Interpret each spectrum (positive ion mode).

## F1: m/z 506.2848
70.0655 22 C4H8N+
72.0811 19 C4H10N+
74.0603 15 C3H8NO+
84.0810 13 C5H10N+
86.0966 100 C5H12N+
130.0868 14 C6H12NO2+
185.0927 28 C8H13N2O3+
191.1033 13 C7H15N2O4+
215.1393 16 C10H19N2O3+
298.1764 15 C14H24N3O4+
Interpretation: Ion formula probably C21H40N5O9+. (p = 0.65). RT 1.5 min.
Ranked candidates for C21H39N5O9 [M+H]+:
  CC(C)CC(NC(=O)C(NC(=O)C(N)C(C)O)C(C)O)C(=O)NC(C(=O)NC(C)C(=O)O)C(C)O (in silico) 0.11
  something else 0.89

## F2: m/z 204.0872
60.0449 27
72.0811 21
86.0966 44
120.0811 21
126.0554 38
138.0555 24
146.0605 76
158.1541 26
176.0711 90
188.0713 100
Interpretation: Ion formula probably C8H14NO5+. A better scan would help confirm this. RT 1.3 min.

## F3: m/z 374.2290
70.0655 6 C4H8N+
72.0811 8 C4H10N+
84.0810 12 C5H10N+
86.0966 100 C5H12N+
87.0999 7
129.1026 14 C6H13N2O+
148.0608 11 C5H10NO4+
199.1813 38 C11H23N2O+
227.1757 13 C12H23N2O2+
261.1447 7 C11H21N2O5+
Interpretation: Tentatively Ile-Ile-Glu, CCC(C)C(N)C(=O)NC(C(=O)NC(CCC(=O)O)C(=O)O)C(C)CC or a related isomer (C17H31N3O6, [M+H]+). (p = 0.51). RT 1.6 min.
Ranked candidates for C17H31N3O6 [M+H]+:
  Ile-Ile-Glu, CCC(C)C(N)C(=O)NC(C(=O)NC(CCC(=O)O)C(=O)O)C(C)CC 0.16
  Leu-Leu-Glu, CC(C)CC(N)C(=O)NC(CC(C)C)C(=O)NC(CCC(=O)O)C(=O)O 0.10
  Ile-Leu-Glu, CCC(C)C(N)C(=O)NC(CC(C)C)C(=O)NC(CCC(=O)O)C(=O)O 0.07
  Leu-Ile-Glu, CCC(C)C(NC(=O)C(N)CC(C)C)C(=O)NC(CCC(=O)O)C(=O)O 0.05
  something else 0.62

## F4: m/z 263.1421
70.0655 39 C4H8N+
72.0811 10 C4H10N+
84.0810 8 C5H10N+
86.0966 100 C5H12N+
87.0999 6
120.0812 19 C8H10N+
122.0716 14
129.1027 5 C6H13N2O+
150.0587 14 C5H12NO2S+
263.1401 9 precursor
Interpretation: C11H23N2O3S+; most likely C11H22N2O3S as [M+H]+. No structure assigned. (p = 0.93). RT 1.4 min.
Ranked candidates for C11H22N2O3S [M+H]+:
  Leu-met, CSCCC(NC(=O)C(N)CC(C)C)C(=O)O 0.17
  H-Ile-Met-OH, CCC(C)C(N)C(=O)NC(CCSC)C(=O)O 0.07
  something else 0.76

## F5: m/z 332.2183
70.0655 11 C4H8N+
72.0811 11 C4H10N+
84.0810 9 C5H10N+
86.0966 100 C5H12N+
104.0531 7
114.0666 7 C4H8N3O+
172.1159 7
199.1814 32 C11H23N2O+
217.1373 15
227.1757 10 C12H23N2O2+
Interpretation: Tentatively Leu-Ser-Ile, CCC(C)C(NC(=O)C(CO)NC(=O)C(N)CC(C)C)C(=O)O or a related isomer (C15H29N3O5, [M+H]+). (p = 0.51). RT 1.3 min.

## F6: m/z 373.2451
72.0811 8 C4H10N+
84.0810 5 C5H10N+
86.0966 100 C5H12N+
87.0999 5
130.0504 16 C5H8NO3+
147.0769 32 C5H11N2O3+
185.1655 6 C10H21N2O+
199.1814 38 C11H23N2O+
227.1757 13 C12H23N2O2+
261.1448 4 C11H21N2O5+
Interpretation: Tentatively Ile-Ile-Gln, CCC(C)C(N)C(=O)NC(C(=O)NC(CCC(N)=O)C(=O)O)C(C)CC or a related isomer (C17H32N4O5, [M+H]+). Likely class: Polypeptides. (p = 0.52). RT 1.3 min.
Ranked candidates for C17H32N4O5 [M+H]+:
  Ile-Ile-Gln, CCC(C)C(N)C(=O)NC(C(=O)NC(CCC(N)=O)C(=O)O)C(C)CC 0.12
  Ile-Leu-Gln, CCC(C)C(N)C(=O)NC(CC(C)C)C(=O)NC(CCC(N)=O)C(=O)O 0.04
  Leu-Leu-Gln, CC(C)CC(N)C(=O)NC(CC(C)C)C(=O)NC(CCC(N)=O)C(=O)O 0.03
  something else 0.81

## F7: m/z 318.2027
60.0449 7 C2H6NO+
72.0811 24 C4H10N+
86.0966 29 C5H12N+
87.0554 11 C3H7N2O+
114.0917 9 C6H12NO+
143.1184 14 C7H15N2O+
159.1130 100 C7H15N2O2+
160.1162 8
173.1289 23 C8H17N2O2+
187.1083 23 C8H15N2O3+
Interpretation: Tentatively Ser-Val-Leu, CC(C)CC(NC(=O)C(NC(=O)C(N)CO)C(C)C)C(=O)O or a related isomer (C14H27N3O5, [M+H]+). Likely class: Carboxylic acids and derivatives. (p = 0.52). RT 1.7 min.
Ranked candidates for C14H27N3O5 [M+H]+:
  Ser-Val-Ile, CCC(C)C(NC(=O)C(NC(=O)C(N)CO)C(C)C)C(=O)O 0.20
  Ser-Val-Leu, CC(C)CC(NC(=O)C(NC(=O)C(N)CO)C(C)C)C(=O)O 0.15
  Ser-Leu-Val, CC(C)CC(NC(=O)C(N)CO)C(=O)NC(C(=O)O)C(C)C 0.07
  something else 0.58

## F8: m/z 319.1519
70.0655 16 C4H8N+
72.0811 15 C4H10N+
84.0810 12 C5H10N+
86.0966 25 C5H12N+
159.1130 18 C7H15N2O2+
259.1193 21 C13H15N4O2+ (CH4N2O lost)
277.1299 100 C13H17N4O3+ (CH2N2 lost)
278.1335 15
302.1251 55 C14H16N5O3+ (NH3 lost)
319.1516 73 precursor
Interpretation: Ion formula probably C14H19N6O3+. A better scan would help confirm this. (p = 0.75). RT 1.7 min.

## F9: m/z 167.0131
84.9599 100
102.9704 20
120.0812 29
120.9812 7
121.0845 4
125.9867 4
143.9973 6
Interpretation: Likely calcium adduct ion: CaC5H7N2O2+. (p = 0.86). RT 1.4 min.

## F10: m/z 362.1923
74.0603 36 C3H8NO+
86.0966 44 C5H12N+
101.0712 17 C4H9N2O+
132.1024 20 C6H14NO2+
140.0712 42 C7H10NO2+
168.0659 26 C8H10NO3+
185.0927 19 C8H13N2O3+
203.1035 100 C8H15N2O4+
217.1372 22
231.0978 62 C9H15N2O5+
Interpretation: Tentatively Thr-Glu-Ile, CCC(C)C(NC(=O)C(CCC(=O)O)NC(=O)C(N)C(C)O)C(=O)O or a related isomer (C15H27N3O7, [M+H]+). Likely class: Polypeptides. (p = 0.51). RT 1.2 min.
Ranked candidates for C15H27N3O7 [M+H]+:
  Thr-Glu-Leu, CC(C)CC(NC(=O)C(CCC(=O)O)NC(=O)C(N)C(C)O)C(=O)O 0.25
  Thr-Glu-Ile, CCC(C)C(NC(=O)C(CCC(=O)O)NC(=O)C(N)C(C)O)C(=O)O 0.09
  something else 0.66

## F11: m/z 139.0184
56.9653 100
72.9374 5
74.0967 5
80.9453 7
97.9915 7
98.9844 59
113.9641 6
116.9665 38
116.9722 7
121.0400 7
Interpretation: Likely calcium adduct ion: CaC4H7N2O+. (p = 0.55). RT 1.4 min.

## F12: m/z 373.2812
70.0655 9 C4H8N+
72.0811 18 C4H10N+
84.0810 55 C5H10N+
86.0966 100 C5H12N+
129.1026 71 C6H13N2O+
147.1132 5 C6H15N2O2+
148.0608 6 C5H10NO4+
199.1813 29 C11H23N2O+
227.1756 11 C12H23N2O2+
373.2812 14 precursor
Interpretation: Tentatively Leu-Lys-Leu, CC(C)CC(N)C(=O)NC(CCCCN)C(=O)NC(CC(C)C)C(=O)O or a related isomer (C18H36N4O4, [M+H]+). (p = 0.51). RT 1.6 min.

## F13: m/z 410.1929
70.0655 16 C4H8N+
72.0811 43 C4H10N+
84.0446 10 C4H6NO+
84.0810 18 C5H10N+
86.0966 62 C5H12N+
110.0717 11 C5H8N3+
120.0812 33 C8H10N+
136.0764 100 C8H10NO+
137.0797 11
249.1601 35 C14H21N2O2+
Interpretation: C19H28N3O7+; most likely C19H27N3O7 as [M+H]+. No structure assigned. Likely class: Polypeptides. (p = 0.95). RT 1.3 min.
Ranked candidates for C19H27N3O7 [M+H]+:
  Leu-Tyr-Asp, CC(C)CC(N)C(=O)NC(Cc1ccc(O)cc1)C(=O)NC(CC(=O)O)C(=O)O 0.25
  Ile-Tyr-Asp, CCC(C)C(N)C(=O)NC(Cc1ccc(O)cc1)C(=O)NC(CC(=O)O)C(=O)O 0.06
  something else 0.69

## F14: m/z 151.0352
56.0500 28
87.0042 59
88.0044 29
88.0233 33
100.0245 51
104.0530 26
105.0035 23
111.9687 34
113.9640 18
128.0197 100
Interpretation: Likely magnesium adduct ion: MgC5H7N2O2+. (p = 0.64). RT 1.2 min.

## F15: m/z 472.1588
70.0655 7 C4H8N+
72.0811 10 C4H10N+
84.0809 5 C5H10N+
86.0966 18 C5H12N+
120.0447 5 C7H6NO+
129.1026 5 C6H13N2O+
147.1132 4
178.0728 100 C7H8N5O+
179.0761 8
297.1096 4
Interpretation: Tentatively 10-Formyldihydrofolate, Nc1nc2c(c(=O)[nH]1)N=C(CN(C=O)c1ccc(C(=O)NC(CCC(=O)O)C(=O)O)cc1)CN2 (C20H21N7O7, [M+H]+). Likely class: Carboxylic acids and derivatives. (p = 0.67). RT 1.4 min.
Ranked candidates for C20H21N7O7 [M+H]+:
  10-Formyldihydrofolate, Nc1nc2c(c(=O)[nH]1)N=C(CN(C=O)c1ccc(C(=O)NC(CCC(=O)O)C(=O)O)cc1)CN2 0.67
  Nc1nc2c(c(=O)[nH]1)N=C(CNc1ccc(C(=O)NC(CCC(=O)OC=O)C(=O)O)cc1)CN2 0.07
  Nc1nc2c(c(=O)[nH]1)N(C=O)C(CNc1ccc(C(=O)NC(CCC(=O)O)C(=O)O)cc1)C=N2 0.05
  Nc1nc2c(c(=O)[nH]1)N=C(CNc1ccc(C(=O)N(C=O)C(CCC(=O)O)C(=O)O)cc1)CN2 0.04
  something else 0.17

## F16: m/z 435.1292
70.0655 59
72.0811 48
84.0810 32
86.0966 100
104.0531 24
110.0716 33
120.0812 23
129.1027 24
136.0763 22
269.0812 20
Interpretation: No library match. Formula: undetermined. Small ions: 136.0763 C8H10NO+, 129.1027 C6H13N2O+, 120.0812 C8H10N+, 110.0716 C5H8N3+, 86.0966 C5H12N+, 84.0810 C5H10N+, 72.0811 C4H10N+, 70.0655 C4H8N+. Possible markers: 136.0763 (tyrosine immonium), 120.0812 (phenylalanine immonium), 110.0716 (histidine immonium). RT 1.7 min.

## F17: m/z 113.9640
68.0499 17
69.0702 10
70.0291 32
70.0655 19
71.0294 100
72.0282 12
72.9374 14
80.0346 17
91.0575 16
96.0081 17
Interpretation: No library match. Formula: undetermined. RT 1.5 min.

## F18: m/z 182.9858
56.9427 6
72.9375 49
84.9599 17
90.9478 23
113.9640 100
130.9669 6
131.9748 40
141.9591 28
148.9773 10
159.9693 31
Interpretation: Reads as inorganic or metal-containing ion. (p = 0.80). RT 1.5 min.

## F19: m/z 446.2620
70.0655 20 C4H8N+
72.0811 100 C4H10N+
74.0603 16 C3H8NO+
84.0810 18 C5H10N+
86.0966 95 C5H12N+
129.1027 17 C6H13N2O+
173.1289 18 C8H17N2O2+
201.1242 15 C9H17N2O3+
214.1192 18 C9H16N3O3+
215.1393 15 C10H19N2O3+
Interpretation: Ion formula probably C19H36N5O7+. This ion alone may not settle the call. (p = 0.66). RT 1.6 min.

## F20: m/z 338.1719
70.0655 18 C4H8N+
72.0811 25 C4H10N+
74.0603 40 C3H8NO+
84.0810 20 C5H10N+
86.0966 45 C5H12N+
100.0759 34 C5H10NO+
120.0812 62 C8H10N+
145.0976 100 C6H13N2O2+
166.0866 52 C9H12NO2+
173.0925 59 C7H13N2O3+
Interpretation: Tentatively Thr-Ala-Phe, CC(NC(=O)C(N)C(C)O)C(=O)NC(Cc1ccccc1)C(=O)O or a related isomer (C16H23N3O5, [M+H]+). (p = 0.52). RT 1.5 min.
Ranked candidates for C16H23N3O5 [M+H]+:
  Thr-Ala-Phe, CC(NC(=O)C(N)C(C)O)C(=O)NC(Cc1ccccc1)C(=O)O 0.27
  Ala-Thr-Phe, CC(N)C(=O)NC(C(=O)NC(Cc1ccccc1)C(=O)O)C(C)O 0.05
  something else 0.68

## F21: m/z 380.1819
70.0655 17 C4H8N+
72.0811 93 C4H10N+
74.0603 16 C3H8NO+
84.0810 21 C5H10N+
86.0966 89 C5H12N+
110.0716 19 C5H8N3+
120.0812 100 C8H10N+
173.1289 22 C8H17N2O2+
201.1241 20 C9H17N2O3+
219.1495 43 C13H19N2O+
Interpretation: Tentatively Val-Phe-Asp, CC(C)C(N)C(=O)NC(Cc1ccccc1)C(=O)NC(CC(=O)O)C(=O)O or a related isomer (C18H25N3O6, [M+H]+). Likely class: Polypeptides. (p = 0.70). RT 1.4 min.
Ranked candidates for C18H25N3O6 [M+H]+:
  Val-Phe-Asp, CC(C)C(N)C(=O)NC(Cc1ccccc1)C(=O)NC(CC(=O)O)C(=O)O 0.70
  something else 0.30

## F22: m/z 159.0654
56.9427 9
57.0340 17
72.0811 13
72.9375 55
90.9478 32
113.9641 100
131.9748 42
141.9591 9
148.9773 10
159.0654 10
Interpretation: Ion formula probably C7H11O4+. A better scan would help confirm this. Much of the strong signal is not assigned to this ion. RT 1.2 min.

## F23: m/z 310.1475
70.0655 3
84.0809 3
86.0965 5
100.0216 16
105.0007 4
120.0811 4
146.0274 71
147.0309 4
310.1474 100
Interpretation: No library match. Candidate ion formulas, none certain: C16H24NO3S+ (score 0.85, explains 83%). If right, neutral C16H23NO3S, [M+H]+. If C16H24NO3S+: fragments: 146.0274 C5H8NO2S+, 120.0811 C8H10N+, 105.0007 C3H5O2S+, 100.0216 C4H6NS+, 86.0965 C5H12N+, 84.0809 C5H10N+, 70.0655 C4H8N+. RT 1.7 min.

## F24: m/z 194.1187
58.0657 18 C3H8N+
70.0655 11 C4H8N+
72.9374 10
84.0810 13 C5H10N+
86.0966 40 C5H12N+
105.0701 10 C8H9+ (C3H7NO2 lost)
113.9641 81
131.9748 36
135.0446 55 C8H7O2+ (C3H9N lost)
194.1184 100 precursor
Interpretation: C11H16NO2+; most likely C11H15NO2 as [M+H]+. No structure assigned. (p = 0.71). RT 1.3 min.

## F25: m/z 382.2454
70.0655 10 C4H8N+
86.0966 37 C5H12N+
110.0716 100 C5H8N3+
120.0812 12 C8H10N+
136.0763 11 C8H10NO+
173.1289 29 C8H17N2O2+
178.1343 15 C10H16N3+
223.1556 38 C11H19N4O+
251.1505 35 C12H19N4O2+
382.2454 10 precursor
Interpretation: Tentatively CCC(C)C(NC(=O)C(Cc1cnc[nH]1)NC(=O)C(N)CC(C)C)C(=O)O or a related isomer (C18H31N5O4, [M+H]+). (p = 0.52). RT 1.7 min.

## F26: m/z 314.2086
70.0655 35 C4H8N+
72.0811 18 C4H10N+
84.0810 18 C5H10N+
86.0966 100 C5H12N+
114.0666 31 C4H8N3O+
116.0710 17 C5H10NO2+
129.1027 10 C6H13N2O+
199.1814 25 C11H23N2O+
269.1863 22 C14H25N2O3+ (CH3NO lost)
314.2079 53 precursor
Interpretation: Ion formula probably C15H28N3O4+. (p = 0.74). RT 1.3 min.

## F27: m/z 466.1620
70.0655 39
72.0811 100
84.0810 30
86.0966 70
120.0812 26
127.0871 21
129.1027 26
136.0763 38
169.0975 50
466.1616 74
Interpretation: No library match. Candidate ion formulas, none certain: C24H24N3O7+ (score 0.29, explains 97%). Small ions: 169.0975 C8H13N2O2+, 136.0763 C8H10NO+, 129.1027 C6H13N2O+, 127.0871 C6H11N2O+, 120.0812 C8H10N+, 86.0966 C5H12N+, 84.0810 C5H10N+, 72.0811 C4H10N+, 70.0655 C4H8N+. Possible markers: 136.0763 (tyrosine immonium), 120.0812 (phenylalanine immonium), 86.0966 (leucine or isoleucine immonium). RT 1.5 min.

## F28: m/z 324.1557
70.0655 26 C4H8N+
74.0604 30 C3H8NO+
84.0810 22 C5H10N+
86.0602 30 C4H8NO+
86.0966 40 C5H12N+
113.0713 33 C5H9N2O+
120.0812 100 C8H10N+
131.0821 54 C5H11N2O2+
159.0767 38 C6H11N2O3+
166.0866 67 C9H12NO2+
Interpretation: Likely Ala-Ser-Phe, CC(N)C(=O)NC(CO)C(=O)NC(Cc1ccccc1)C(=O)O or a close isomer (C15H21N3O5, [M+H]+). Likely class: Polypeptides. (p = 0.74). RT 1.3 min.
Ranked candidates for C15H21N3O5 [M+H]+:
  Ala-Ser-Phe, CC(N)C(=O)NC(CO)C(=O)NC(Cc1ccccc1)C(=O)O 0.74
  something else 0.26

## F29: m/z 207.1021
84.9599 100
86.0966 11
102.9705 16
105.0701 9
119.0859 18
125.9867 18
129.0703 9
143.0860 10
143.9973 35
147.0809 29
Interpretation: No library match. Formula: undetermined. Losses from the precursor: C2H4O2 to 147.0809, CH2O2 + H2O to 143.0860. Small ions: 143.0860 C11H11+, 129.0703 C10H9+, 119.0859 C9H11+, 105.0701 C8H9+, 86.0966 C5H12N+. RT 1.4 min.

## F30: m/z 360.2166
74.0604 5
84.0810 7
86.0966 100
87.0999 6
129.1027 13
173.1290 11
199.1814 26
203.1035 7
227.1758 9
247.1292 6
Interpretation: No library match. Formula: undetermined. Small ions: 173.1290 C8H17N2O2+, 129.1027 C6H13N2O+, 86.0966 C5H12N+, 84.0810 C5H10N+, 74.0604 C3H8NO+. Possible markers: 86.0966 (leucine or isoleucine immonium). RT 1.3 min.

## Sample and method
Sample origin: Mus musculus
Acquired on: Q-Exactive
Material: feces
Project: assorted dataset
